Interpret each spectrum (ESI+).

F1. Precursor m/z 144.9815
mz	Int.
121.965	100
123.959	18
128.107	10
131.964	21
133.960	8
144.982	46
Reads as inorganic or metal-containing ion. RT 602 s.

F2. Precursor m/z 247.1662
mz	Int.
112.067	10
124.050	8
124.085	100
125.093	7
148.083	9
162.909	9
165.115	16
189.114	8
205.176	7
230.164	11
Best ion formula, uncertain: C12H19N6+. This spectrum alone may not be enough to confirm it. Some main peaks are unassigned, so the spectrum may be mixed. RT 602 s.

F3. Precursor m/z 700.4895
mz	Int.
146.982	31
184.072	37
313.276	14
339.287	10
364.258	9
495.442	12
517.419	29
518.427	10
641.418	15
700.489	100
Best ion formula, uncertain: C36H72NNaO8P+. Likely class: Glycerophospholipids. RT 603 s.

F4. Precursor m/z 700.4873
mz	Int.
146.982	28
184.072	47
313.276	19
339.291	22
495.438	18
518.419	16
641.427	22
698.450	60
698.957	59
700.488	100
Best ion formula, uncertain: C36H72NNaO8P+. A better scan would help confirm this. RT 606 s.

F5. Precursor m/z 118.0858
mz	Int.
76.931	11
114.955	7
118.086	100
Best ion formula, uncertain: C5H12NO2+. A better scan would help confirm this. RT 607 s.

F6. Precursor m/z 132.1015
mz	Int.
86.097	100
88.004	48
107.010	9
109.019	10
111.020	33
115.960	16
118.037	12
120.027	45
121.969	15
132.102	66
Losses from the precursor: CH2O2 to 86.097. Ion C6H14NO2+, likely [M+H]+ of C6H13NO2; structure open. Some main peaks are unassigned, so the spectrum may be mixed. RT 607 s.

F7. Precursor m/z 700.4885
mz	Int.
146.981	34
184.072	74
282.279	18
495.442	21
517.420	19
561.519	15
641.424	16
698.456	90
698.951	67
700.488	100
Best ion formula, uncertain: C38H71NO8P+. RT 608 s.

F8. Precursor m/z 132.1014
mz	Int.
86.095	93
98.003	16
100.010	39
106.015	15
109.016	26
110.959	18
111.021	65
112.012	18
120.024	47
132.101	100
Losses from the precursor: CH2O2 to 86.095. Ion C6H14NO2+, likely [M+H]+ of C6H13NO2; structure open. Some main peaks are unassigned, so the spectrum may be mixed. RT 609 s.

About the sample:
Organism or sample type: Mus musculus
MS platform: Bruker impact HD (Q-TOF)
Time: embryonic day 15.5
Title: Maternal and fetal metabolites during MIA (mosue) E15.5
Tags: pregnancy, microbiome, fetomaternal, E15.5
Accession: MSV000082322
